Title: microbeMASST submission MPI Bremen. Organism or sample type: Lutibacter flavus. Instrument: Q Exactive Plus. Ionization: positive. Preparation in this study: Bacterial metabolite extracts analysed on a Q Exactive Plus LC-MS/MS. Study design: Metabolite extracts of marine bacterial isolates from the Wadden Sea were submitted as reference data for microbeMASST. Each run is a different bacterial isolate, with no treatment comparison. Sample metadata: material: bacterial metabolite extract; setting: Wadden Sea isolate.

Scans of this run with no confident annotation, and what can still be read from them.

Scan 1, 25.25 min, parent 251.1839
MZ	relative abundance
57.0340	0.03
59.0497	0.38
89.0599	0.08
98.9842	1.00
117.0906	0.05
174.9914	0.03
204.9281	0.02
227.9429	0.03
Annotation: Ion formula C12H27O5+; adduct and structure open. Much of the strong signal is not assigned to this ion.

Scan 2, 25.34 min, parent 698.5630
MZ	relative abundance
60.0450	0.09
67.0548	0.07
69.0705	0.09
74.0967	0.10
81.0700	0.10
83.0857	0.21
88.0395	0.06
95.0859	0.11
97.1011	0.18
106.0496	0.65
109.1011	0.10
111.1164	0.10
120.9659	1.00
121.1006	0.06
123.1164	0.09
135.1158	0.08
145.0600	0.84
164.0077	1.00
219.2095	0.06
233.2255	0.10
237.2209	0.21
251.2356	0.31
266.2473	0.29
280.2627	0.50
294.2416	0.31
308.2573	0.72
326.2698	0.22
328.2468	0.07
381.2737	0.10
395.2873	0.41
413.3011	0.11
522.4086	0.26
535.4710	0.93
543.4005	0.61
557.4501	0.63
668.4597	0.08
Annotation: Ion formula C39H76N3O7+; adduct and structure open. Likely class: Carboxylic acids and derivatives.
Fragment ions: m/z 60.0450 C2H6NO+; m/z 67.0548 C5H7+; m/z 69.0705 C5H9+; m/z 74.0967 C4H12N+; m/z 81.0700 C6H9+; m/z 83.0857 C6H11+; m/z 88.0395 C3H6NO2+; m/z 95.0859 C7H11+; m/z 97.1011 C7H13+; m/z 106.0496 C3H8NO3+; m/z 109.1011 C8H13+; m/z 111.1164 C8H15+; m/z 121.1006 C9H13+; m/z 123.1164 C9H15+; m/z 135.1158 C10H15+; m/z 145.0600 C5H9N2O3+; m/z 219.2095 C16H27+; m/z 233.2255 C17H29+; m/z 237.2209 C16H29O+; m/z 251.2356 C17H31O+; m/z 266.2473 C17H32NO+; m/z 280.2627 C18H34NO+; m/z 294.2416 C18H32NO2+; m/z 308.2573 C19H34NO2+; m/z 326.2698 C22H34N2+•; m/z 328.2468 C18H34NO4+; m/z 381.2737 C21H37N2O4+; m/z 413.3011 C22H41N2O5+; m/z 522.4086 C26H56N3O7+; m/z 535.4710 C34H63O4+; m/z 543.4005 C29H55N2O7+; m/z 557.4501 C31H61N2O6+

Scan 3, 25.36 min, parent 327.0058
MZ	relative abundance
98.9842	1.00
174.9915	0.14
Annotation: Ion formula probably C9H19Cl3O4P+.

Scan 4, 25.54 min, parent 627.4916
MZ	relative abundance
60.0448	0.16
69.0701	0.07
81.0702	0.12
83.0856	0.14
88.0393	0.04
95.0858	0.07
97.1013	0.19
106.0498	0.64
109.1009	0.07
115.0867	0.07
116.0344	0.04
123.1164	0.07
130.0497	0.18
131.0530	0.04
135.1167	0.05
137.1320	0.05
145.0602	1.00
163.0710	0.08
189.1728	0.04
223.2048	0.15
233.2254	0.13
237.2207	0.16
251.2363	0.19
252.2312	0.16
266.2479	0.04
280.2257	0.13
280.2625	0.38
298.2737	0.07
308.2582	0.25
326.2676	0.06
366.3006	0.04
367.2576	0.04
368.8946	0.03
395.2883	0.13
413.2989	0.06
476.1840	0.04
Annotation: [M+H]+ of C35H66N2O7; a weak lead is CCCCCCCCCCCCCCCCCC(=O)OC(CCCCC)CCCCCC(=O)NCC(=O)NC(CO)C(=O)O or something close to it. Likely class: Carboxylic acids and derivatives.
Fragment ions: m/z 60.0448 C2H6NO+; m/z 69.0701 C5H9+; m/z 81.0702 C6H9+; m/z 83.0856 C6H11+; m/z 88.0393 C3H6NO2+; m/z 95.0858 C7H11+; m/z 97.1013 C7H13+; m/z 106.0498 C3H8NO3+; m/z 109.1009 C8H13+; m/z 115.0867 C5H11N2O+; m/z 123.1164 C9H15+; m/z 130.0497 C5H8NO3+; m/z 135.1167 C10H15+; m/z 137.1320 C10H17+; m/z 145.0602 C5H9N2O3+; m/z 163.0710 C5H11N2O4+; m/z 223.2048 C15H27O+; m/z 233.2254 C17H29+; m/z 237.2207 C16H29O+; m/z 251.2363 C17H31O+; m/z 252.2312 C16H30NO+; m/z 266.2479 C17H32NO+; m/z 280.2257 C17H30NO2+; m/z 280.2625 C18H34NO+; m/z 298.2737 C18H36NO2+; m/z 308.2582 C19H34NO2+; m/z 326.2676 C19H36NO3+; m/z 367.2576 C20H35N2O4+; m/z 395.2883 C22H39N2O4+; m/z 413.2989 C22H41N2O5+

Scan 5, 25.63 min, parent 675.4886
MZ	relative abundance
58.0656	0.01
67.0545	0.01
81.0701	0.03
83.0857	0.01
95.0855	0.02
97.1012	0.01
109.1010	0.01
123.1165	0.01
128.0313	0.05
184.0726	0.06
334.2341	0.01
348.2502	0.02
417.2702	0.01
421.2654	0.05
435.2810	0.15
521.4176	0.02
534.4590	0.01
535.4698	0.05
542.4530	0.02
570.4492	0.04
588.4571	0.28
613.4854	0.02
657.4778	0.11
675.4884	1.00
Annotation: [M+Na]+ of C37H68N2O7; a weak lead is CC(C)CCCCCCCC=CCCC(=O)OC(CCCCCCCCCCCC(C)C)CC(=O)NCC(=O)NC(CO)C(=O)O or something close to it.
Fragment ions: m/z 81.0701 C6H9+; m/z 83.0857 C6H11+; m/z 95.0855 C7H11+; m/z 97.1012 C7H13+; m/z 128.0313 C3H7NNaO3+; m/z 184.0726 C10H11NNaO+; m/z 348.2502 C19H35NNaO3+; m/z 417.2702 C22H38N2NaO4+; m/z 421.2654 C21H38N2NaO5+; m/z 435.2810 C22H40N2NaO5+; m/z 542.4530 C33H61NNaO3+; m/z 588.4571 C34H63NNaO5+ (C3H5NO2 lost); m/z 657.4778 C37H66N2NaO6+ (H2O lost); m/z 675.4884 C37H68N2NaO7+ precursor
Ranked candidates for C37H68N2O7 [M+Na]+: 0.31 CC(C)CCCCCCCC=CCCC(=O)OC(CCCCCCCCCCCC(C)C)CC(=O)NCC(=O)NC(CO)C(=O)O; 0.09 CCCCCCC=CCCCCCCCC(=O)OC(CCCCCCCC)CCCCCCC(=O)NCC(=O)NC(CO)C(=O)O; 0.07 CCCCCCCC=CC(CCCCCCC(=O)NCC(=O)NC(CO)C(=O)O)OC(=O)CCCCCCCCCCCCCC; 0.04 CCCCCC=CCCCCCCCC(=O)OC(CCCCCCCC)CCCCCCCC(=O)NCC(=O)NC(CO)C(=O)O; 0.49 none of these

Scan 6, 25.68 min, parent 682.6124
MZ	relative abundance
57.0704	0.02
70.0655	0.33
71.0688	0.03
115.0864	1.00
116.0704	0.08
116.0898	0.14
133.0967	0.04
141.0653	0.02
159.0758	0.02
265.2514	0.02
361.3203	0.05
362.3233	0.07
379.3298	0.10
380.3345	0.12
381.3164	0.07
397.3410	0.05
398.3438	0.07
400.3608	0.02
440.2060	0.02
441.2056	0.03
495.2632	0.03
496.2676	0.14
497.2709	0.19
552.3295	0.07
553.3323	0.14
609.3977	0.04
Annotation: Small ions: 116.0704 C5H10NO2+, 115.0864 C5H11N2O+, 70.0655 C4H8N+. Possible markers: 70.0655 (proline immonium).

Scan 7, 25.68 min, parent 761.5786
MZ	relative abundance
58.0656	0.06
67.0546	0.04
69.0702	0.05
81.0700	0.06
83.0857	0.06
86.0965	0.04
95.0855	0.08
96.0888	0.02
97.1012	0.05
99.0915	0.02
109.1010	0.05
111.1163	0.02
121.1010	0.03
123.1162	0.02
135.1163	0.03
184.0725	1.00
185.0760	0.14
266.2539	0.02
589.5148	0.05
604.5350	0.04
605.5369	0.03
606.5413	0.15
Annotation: Ion formula probably C41H82N2O8P+.
Fragment ions: m/z 58.0656 C3H8N+; m/z 67.0546 C5H7+; m/z 69.0702 C5H9+; m/z 81.0700 C6H9+; m/z 83.0857 C6H11+; m/z 86.0965 C5H12N+; m/z 95.0855 C7H11+; m/z 97.1012 C7H13+; m/z 109.1010 C8H13+; m/z 184.0725 C5H15NO4P+

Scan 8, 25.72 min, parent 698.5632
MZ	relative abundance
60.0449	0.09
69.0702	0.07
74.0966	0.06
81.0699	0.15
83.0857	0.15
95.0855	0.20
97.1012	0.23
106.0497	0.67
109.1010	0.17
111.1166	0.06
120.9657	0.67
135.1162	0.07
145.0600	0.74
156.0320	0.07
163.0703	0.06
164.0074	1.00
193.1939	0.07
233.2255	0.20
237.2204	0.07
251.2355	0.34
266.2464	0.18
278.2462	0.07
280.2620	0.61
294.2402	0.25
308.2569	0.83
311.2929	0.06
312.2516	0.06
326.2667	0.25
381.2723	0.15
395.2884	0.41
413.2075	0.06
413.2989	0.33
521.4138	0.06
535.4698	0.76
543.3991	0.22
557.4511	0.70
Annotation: Ion formula C39H76N3O7+; adduct and structure open.
Fragment ions: m/z 60.0449 C2H6NO+; m/z 69.0702 C5H9+; m/z 74.0966 C4H12N+; m/z 81.0699 C6H9+; m/z 83.0857 C6H11+; m/z 95.0855 C7H11+; m/z 97.1012 C7H13+; m/z 106.0497 C3H8NO3+; m/z 109.1010 C8H13+; m/z 111.1166 C8H15+; m/z 135.1162 C10H15+; m/z 145.0600 C5H9N2O3+; m/z 163.0703 C5H11N2O4+; m/z 193.1939 C14H25+; m/z 233.2255 C17H29+; m/z 237.2204 C16H29O+; m/z 266.2464 C17H32NO+; m/z 280.2620 C18H34NO+; m/z 308.2569 C19H34NO2+; m/z 312.2516 C18H34NO3+; m/z 395.2884 C22H39N2O4+; m/z 413.2989 C22H41N2O5+; m/z 521.4138 C27H57N2O7+; m/z 543.3991 C29H55N2O7+; m/z 557.4511 C31H61N2O6+

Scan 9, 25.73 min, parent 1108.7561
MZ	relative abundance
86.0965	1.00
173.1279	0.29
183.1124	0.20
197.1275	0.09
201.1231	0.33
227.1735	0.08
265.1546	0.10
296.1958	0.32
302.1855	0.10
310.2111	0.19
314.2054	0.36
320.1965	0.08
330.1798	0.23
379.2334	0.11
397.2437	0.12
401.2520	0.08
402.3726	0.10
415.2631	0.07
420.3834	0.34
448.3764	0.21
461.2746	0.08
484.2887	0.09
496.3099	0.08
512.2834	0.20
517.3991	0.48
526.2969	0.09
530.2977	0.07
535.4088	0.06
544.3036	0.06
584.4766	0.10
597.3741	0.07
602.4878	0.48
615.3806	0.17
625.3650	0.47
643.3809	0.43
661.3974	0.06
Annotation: Small ions: 173.1279 C8H17N2O2+, 86.0965 C5H12N+. Possible markers: 86.0965 (leucine or isoleucine immonium).

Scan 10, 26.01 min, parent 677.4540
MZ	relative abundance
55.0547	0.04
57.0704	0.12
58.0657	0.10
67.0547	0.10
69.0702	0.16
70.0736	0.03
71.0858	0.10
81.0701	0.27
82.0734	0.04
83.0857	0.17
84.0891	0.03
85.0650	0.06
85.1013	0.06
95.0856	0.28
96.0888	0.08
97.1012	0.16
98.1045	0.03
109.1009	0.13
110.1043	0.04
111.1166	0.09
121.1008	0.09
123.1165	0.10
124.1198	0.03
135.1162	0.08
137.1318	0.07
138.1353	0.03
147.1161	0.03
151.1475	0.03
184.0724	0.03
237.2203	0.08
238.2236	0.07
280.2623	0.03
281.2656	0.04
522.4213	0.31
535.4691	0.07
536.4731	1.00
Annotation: Small ions: 137.1318 C10H17+, 135.1162 C10H15+, 123.1165 C9H15+, 121.1008 C9H13+, 111.1166 C8H15+, 109.1009 C8H13+, 97.1012 C7H13+, 95.0856 C7H11+, 85.1013 C6H13+, 85.0650 C5H9O+, 83.0857 C6H11+, 81.0701 C6H9+, 71.0858 C5H11+, 69.0702 C5H9+, 67.0547 C5H7+, 58.0657 C3H8N+, 57.0704 C4H9+.

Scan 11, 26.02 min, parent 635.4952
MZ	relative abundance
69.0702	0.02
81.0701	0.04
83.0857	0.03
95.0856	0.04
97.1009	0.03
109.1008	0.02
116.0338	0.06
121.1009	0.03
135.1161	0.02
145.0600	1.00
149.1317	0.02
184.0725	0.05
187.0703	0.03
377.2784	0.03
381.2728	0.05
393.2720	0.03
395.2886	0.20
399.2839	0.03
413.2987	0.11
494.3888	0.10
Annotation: Ion formula probably C37H67N2O6+.
Fragment ions: m/z 81.0701 C6H9+; m/z 116.0338 C4H6NO3+; m/z 145.0600 C5H9N2O3+; m/z 381.2728 C21H37N2O4+; m/z 395.2886 C22H39N2O4+; m/z 413.2987 C22H41N2O5+

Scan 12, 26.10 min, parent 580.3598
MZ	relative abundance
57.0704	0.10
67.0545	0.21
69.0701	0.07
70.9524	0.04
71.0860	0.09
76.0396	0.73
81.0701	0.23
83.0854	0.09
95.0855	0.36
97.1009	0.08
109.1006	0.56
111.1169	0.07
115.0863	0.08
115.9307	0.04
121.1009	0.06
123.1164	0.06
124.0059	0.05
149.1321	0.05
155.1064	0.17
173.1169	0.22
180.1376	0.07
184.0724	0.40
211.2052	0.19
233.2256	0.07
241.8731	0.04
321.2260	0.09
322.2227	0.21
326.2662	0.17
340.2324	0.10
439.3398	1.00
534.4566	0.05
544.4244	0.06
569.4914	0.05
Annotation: Ion formula probably C28H55NO9P+.
Fragment ions: m/z 57.0704 C4H9+; m/z 67.0545 C5H7+; m/z 69.0701 C5H9+; m/z 71.0860 C5H11+; m/z 76.0396 C2H6NO2+; m/z 81.0701 C6H9+; m/z 83.0854 C6H11+; m/z 95.0855 C7H11+; m/z 97.1009 C7H13+; m/z 109.1006 C8H13+; m/z 111.1169 C8H15+; m/z 121.1009 C9H13+; m/z 123.1164 C9H15+; m/z 149.1321 C11H17+; m/z 155.1064 C9H15O2+; m/z 173.1169 C9H17O3+; m/z 180.1376 C11H18NO+; m/z 184.0724 C5H15NO4P+; m/z 211.2052 C14H27O+; m/z 233.2256 C17H29+; m/z 321.2260 C16H33O6+; m/z 322.2227 C15H32NO6+; m/z 439.3398 C26H47O5+

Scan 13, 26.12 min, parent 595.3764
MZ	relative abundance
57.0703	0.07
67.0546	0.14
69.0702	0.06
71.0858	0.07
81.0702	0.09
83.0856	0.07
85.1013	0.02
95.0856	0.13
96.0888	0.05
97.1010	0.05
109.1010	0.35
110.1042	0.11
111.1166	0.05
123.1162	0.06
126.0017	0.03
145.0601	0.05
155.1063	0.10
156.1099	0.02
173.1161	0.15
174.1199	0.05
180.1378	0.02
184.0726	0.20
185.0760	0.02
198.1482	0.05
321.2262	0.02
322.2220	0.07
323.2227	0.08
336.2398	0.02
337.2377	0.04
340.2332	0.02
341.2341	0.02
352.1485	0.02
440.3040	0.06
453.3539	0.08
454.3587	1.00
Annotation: Ion formula C29H57NO9P+; adduct and structure open. The selected precursor is its M+1 isotope peak.

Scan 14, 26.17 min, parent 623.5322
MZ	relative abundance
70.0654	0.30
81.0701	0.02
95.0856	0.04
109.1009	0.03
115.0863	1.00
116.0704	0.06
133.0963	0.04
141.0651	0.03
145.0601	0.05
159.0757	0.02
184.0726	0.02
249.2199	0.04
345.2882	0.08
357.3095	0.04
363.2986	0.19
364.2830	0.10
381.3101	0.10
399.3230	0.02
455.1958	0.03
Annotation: C37H71N2O5+; most likely C37H70N2O5 as [M+H]+. No structure assigned.
Fragment ions: m/z 70.0654 C4H8N+; m/z 115.0863 C5H11N2O+; m/z 116.0704 C5H10NO2+; m/z 145.0601 C5H9N2O3+; m/z 357.3095 C20H41N2O3+; m/z 363.2986 C22H39N2O2+; m/z 364.2830 C22H38NO3+; m/z 381.3101 C22H41N2O3+
Ranked candidates for C37H70N2O5 [M+H]+: 0.16 CCCCCCCC=CC(CCCCCCC(=O)NC(CCCN)C(=O)O)OC(=O)CCCCCCCCCCCCCC; 0.06 CCCCCCC=CCCCCCCCC(=O)OC(CCCCCCCC)CCCCCCC(=O)NC(CCCN)C(=O)O; 0.05 CCCCCCCCC=CCCCC(CCCCCCCC(=O)NC(CCCN)C(=O)O)OC(=O)CCCCCCCCC; 0.73 none of these

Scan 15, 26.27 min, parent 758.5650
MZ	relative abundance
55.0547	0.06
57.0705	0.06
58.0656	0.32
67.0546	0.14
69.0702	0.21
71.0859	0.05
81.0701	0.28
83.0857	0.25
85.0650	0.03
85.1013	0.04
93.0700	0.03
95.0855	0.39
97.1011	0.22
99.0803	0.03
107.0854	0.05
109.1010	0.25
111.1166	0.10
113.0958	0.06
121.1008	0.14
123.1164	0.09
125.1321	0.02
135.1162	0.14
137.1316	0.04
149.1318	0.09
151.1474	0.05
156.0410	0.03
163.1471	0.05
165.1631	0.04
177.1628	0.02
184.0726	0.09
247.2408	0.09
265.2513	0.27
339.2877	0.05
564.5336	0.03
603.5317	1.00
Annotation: C42H81NO8P+; most likely C42H80NO8P as [M+H]+. No structure assigned. Likely class: Glycerophospholipids.
Fragment ions: m/z 55.0547 C4H7+; m/z 57.0705 C4H9+; m/z 58.0656 C3H8N+; m/z 67.0546 C5H7+; m/z 69.0702 C5H9+; m/z 71.0859 C5H11+; m/z 81.0701 C6H9+; m/z 83.0857 C6H11+; m/z 85.1013 C6H13+; m/z 95.0855 C7H11+; m/z 97.1011 C7H13+; m/z 107.0854 C8H11+; m/z 109.1010 C8H13+; m/z 111.1166 C8H15+; m/z 113.0958 C7H13O+; m/z 121.1008 C9H13+; m/z 123.1164 C9H15+; m/z 135.1162 C10H15+; m/z 149.1318 C11H17+; m/z 151.1474 C11H19+; m/z 163.1471 C12H19+; m/z 165.1631 C12H21+; m/z 184.0726 C5H15NO4P+; m/z 247.2408 C18H31+; m/z 265.2513 C18H33O+; m/z 339.2877 C21H39O3+; m/z 603.5317 C39H71O4+
Ranked candidates for C42H80NO8P [M+H]+: 0.30 CCCCCCCCC=CCCCCCCCC(=O)OCC(COP(=O)(O)OCCNC)OC(=O)CCCCCCCC=CCCCCCCCC; 0.03 CCCCCCCCC=CCCCCCCCC(=O)OCC(COP(=O)(O)OCCCN)OC(=O)CCCCCCCC=CCCCCCCCC; 0.67 none of these

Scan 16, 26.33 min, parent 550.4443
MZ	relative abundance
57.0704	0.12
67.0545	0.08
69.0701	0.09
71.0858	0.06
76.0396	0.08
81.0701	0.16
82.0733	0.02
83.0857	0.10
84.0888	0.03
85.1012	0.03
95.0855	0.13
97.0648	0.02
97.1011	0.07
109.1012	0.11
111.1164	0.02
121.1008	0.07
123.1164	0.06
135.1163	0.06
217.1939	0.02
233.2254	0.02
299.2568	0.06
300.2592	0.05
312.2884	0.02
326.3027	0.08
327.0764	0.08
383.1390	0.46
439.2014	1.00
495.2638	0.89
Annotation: Small ions: 135.1163 C10H15+, 123.1164 C9H15+, 121.1008 C9H13+, 109.1012 C8H13+, 97.1011 C7H13+, 95.0855 C7H11+, 83.0857 C6H11+, 81.0701 C6H9+, 76.0396 C2H6NO2+, 71.0858 C5H11+, 69.0701 C5H9+, 67.0545 C5H7+, 57.0704 C4H9+.
